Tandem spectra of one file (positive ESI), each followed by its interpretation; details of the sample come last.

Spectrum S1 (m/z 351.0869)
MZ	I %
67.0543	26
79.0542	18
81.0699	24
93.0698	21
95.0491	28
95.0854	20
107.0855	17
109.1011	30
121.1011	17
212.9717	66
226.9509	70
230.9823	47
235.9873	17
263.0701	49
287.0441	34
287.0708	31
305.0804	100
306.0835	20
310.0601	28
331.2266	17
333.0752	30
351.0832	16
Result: Probably not a sample metabolite as such: iron adduct ion, FeC14H24O5Na+. (p = 0.64). Observed at 5.1 min.

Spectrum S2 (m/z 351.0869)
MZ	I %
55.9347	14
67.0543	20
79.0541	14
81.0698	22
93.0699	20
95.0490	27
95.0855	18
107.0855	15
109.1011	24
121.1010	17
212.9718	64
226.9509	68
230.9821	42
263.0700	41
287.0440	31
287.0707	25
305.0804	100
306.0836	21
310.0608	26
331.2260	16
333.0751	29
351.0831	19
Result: Probably not a sample metabolite as such: iron adduct ion, FeC14H24O5Na+. (p = 0.64). Observed at 5.1 min.

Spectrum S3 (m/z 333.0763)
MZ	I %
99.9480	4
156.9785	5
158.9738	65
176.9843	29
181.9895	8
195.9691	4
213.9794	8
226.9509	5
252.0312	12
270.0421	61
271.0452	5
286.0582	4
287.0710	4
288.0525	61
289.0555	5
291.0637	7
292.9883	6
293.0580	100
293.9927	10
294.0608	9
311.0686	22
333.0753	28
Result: Composition C20H13O5+; not identified further. This scan alone may not settle the call. Much of the strong signal is not assigned to this ion. Observed at 5.1 min.

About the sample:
Acquired on: Q Exactive
Preparation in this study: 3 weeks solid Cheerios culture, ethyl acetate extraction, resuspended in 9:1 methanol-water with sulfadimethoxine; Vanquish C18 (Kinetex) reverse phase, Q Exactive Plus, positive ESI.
Sample: material: altertoxin II; run type: standard; extract: ethyl acetate; method: C18 reverse phase, positive ESI, Q Exactive
Study: Chemical and Genetic Fungal Diversity
Repository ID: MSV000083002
